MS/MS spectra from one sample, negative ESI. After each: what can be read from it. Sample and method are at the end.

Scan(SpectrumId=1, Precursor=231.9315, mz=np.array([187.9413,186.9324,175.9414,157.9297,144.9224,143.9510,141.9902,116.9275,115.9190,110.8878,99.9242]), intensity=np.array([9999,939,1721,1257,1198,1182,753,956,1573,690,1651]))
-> Likely inorganic or metal-containing ion. Confidence 0.80. Retention time: 5.6 min. CE 21.5.

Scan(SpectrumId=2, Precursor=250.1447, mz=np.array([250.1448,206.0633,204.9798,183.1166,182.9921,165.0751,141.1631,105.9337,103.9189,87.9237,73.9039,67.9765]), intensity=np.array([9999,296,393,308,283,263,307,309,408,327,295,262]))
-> Likely inorganic or metal-containing ion. This scan alone may not settle the call. Confidence 0.78. Retention time: 5.7 min. CE 21.5.

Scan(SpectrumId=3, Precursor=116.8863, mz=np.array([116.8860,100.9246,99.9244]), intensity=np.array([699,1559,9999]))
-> Likely inorganic or metal-containing ion. This scan alone may not settle the call. Confidence 0.78. The spectrum may be mixed. Retention time: 5.7 min. CE 21.5.

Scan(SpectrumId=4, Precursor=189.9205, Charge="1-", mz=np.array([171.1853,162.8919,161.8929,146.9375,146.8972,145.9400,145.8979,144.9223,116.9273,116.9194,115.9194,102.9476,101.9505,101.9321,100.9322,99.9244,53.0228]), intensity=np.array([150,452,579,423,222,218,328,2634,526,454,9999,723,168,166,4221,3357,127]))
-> Likely inorganic or metal-containing ion. Confidence 0.80. Retention time: 5.6 min. CE 21.5.

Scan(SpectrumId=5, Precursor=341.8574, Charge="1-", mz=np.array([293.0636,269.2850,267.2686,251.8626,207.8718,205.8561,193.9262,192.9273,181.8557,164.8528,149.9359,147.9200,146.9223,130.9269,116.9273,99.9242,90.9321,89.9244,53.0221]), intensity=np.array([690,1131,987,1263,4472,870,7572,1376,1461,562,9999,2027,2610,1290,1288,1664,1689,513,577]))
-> Likely inorganic or metal-containing ion. Confidence 0.80. Retention time: 5.6 min. CE 21.5.

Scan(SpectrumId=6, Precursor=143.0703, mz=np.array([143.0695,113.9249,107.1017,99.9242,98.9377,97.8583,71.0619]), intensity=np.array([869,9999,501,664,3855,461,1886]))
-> Likely inorganic or metal-containing ion. Confidence 0.80. The spectrum may be mixed. Retention time: 5.6 min. CE 21.5.

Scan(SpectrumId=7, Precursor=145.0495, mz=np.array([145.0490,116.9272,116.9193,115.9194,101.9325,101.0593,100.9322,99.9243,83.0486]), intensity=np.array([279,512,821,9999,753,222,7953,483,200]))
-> Likely inorganic or metal-containing ion. Confidence 0.80. The spectrum may be mixed. Retention time: 5.6 min. CE 21.5.

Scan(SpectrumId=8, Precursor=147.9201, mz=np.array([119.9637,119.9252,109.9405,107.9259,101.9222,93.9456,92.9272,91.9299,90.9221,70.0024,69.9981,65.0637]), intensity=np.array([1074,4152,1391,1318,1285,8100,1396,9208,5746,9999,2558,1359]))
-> Likely inorganic or metal-containing ion. Confidence 0.80. Retention time: 5.6 min. CE 21.5.

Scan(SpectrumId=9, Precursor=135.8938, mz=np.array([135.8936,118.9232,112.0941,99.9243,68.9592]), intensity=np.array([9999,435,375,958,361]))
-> Likely inorganic or metal-containing ion. Confidence 0.65. Retention time: 5.6 min. CE 21.5.

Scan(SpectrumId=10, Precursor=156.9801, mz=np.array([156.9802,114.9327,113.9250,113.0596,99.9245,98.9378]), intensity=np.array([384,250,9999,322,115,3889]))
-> Likely inorganic or metal-containing ion. Confidence 0.80. Retention time: 5.5 min. CE 21.5.

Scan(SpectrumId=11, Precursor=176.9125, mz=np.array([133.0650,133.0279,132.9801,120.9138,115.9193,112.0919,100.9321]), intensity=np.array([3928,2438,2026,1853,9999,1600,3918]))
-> Likely inorganic or metal-containing ion. This scan alone may not settle the call. Confidence 0.78. Retention time: 5.6 min. CE 21.5.

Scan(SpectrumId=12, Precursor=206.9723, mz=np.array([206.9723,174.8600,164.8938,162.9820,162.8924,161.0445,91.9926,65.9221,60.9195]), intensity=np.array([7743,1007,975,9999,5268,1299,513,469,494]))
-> Likely inorganic or metal-containing ion. Confidence 0.80. The spectrum may be mixed. Retention time: 5.7 min. CE 21.5.

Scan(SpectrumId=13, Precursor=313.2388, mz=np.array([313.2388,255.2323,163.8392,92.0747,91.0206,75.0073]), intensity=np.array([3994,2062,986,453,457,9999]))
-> Likely formula C18H34O4 ([M-H]-, ion C18H33O4-). Retention time: 5.6 min. CE 21.5.

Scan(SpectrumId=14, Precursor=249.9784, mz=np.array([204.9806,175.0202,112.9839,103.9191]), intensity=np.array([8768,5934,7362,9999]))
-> Likely inorganic or metal-containing ion. Confidence 0.65. The spectrum may be mixed. Retention time: 5.5 min. CE 21.5.

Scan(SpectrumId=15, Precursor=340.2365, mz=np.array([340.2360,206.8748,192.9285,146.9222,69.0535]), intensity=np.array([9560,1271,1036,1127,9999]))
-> Tentative composition C23H31O2-. What was isolated is the M+1 isotope of that ion. Retention time: 5.6 min. CE 21.5.

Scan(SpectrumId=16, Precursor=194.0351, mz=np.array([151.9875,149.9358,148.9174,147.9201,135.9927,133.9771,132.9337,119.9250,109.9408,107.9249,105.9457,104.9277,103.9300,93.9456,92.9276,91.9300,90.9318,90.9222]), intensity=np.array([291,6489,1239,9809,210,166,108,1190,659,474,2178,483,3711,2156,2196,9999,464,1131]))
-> Likely inorganic or metal-containing ion. Confidence 0.80. The spectrum may be mixed. Retention time: 5.6 min. CE 21.5.

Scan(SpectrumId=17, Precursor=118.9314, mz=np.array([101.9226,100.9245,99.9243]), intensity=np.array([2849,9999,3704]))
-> Likely inorganic or metal-containing ion. Confidence 0.80. The spectrum may be mixed. Retention time: 5.7 min. CE 21.5.

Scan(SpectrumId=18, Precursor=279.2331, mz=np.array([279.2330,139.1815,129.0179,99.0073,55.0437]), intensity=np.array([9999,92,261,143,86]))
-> Tentative composition C18H31O2-. Retention time: 5.5 min. CE 21.5.

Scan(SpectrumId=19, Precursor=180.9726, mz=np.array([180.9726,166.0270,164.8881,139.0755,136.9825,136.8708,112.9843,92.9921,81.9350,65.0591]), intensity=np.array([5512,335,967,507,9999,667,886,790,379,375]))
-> Likely inorganic or metal-containing ion. Confidence 0.80. Retention time: 5.6 min. CE 21.5.

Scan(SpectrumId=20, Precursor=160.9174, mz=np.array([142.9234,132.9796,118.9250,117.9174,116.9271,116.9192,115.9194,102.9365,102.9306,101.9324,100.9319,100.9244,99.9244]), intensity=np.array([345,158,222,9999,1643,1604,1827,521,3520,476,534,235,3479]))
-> Likely inorganic or metal-containing ion. Confidence 0.80. The spectrum may be mixed. Retention time: 5.6 min. CE 21.5.

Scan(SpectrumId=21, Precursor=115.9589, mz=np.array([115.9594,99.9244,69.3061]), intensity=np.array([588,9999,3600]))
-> Likely inorganic or metal-containing ion. This scan alone may not settle the call. Confidence 0.78. The spectrum may be mixed. Retention time: 5.5 min. CE 21.5.

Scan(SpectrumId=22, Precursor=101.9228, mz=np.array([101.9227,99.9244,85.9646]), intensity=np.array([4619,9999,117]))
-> Likely inorganic or metal-containing ion. This scan alone may not settle the call. Confidence 0.78. The spectrum may be mixed. Retention time: 5.6 min. CE 21.5.

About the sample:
Sample origin: Solanum lycopersicum
Acquired on: Thermo Q Exactive Plus Orbitrap
Study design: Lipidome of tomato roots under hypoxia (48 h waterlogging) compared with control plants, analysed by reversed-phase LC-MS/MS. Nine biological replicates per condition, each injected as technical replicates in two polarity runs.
Strain: Moneymaker
Treatment: control (no waterlogging)
Extract: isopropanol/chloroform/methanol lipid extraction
Method: C30 reversed phase, negative mode
Material: roots
Data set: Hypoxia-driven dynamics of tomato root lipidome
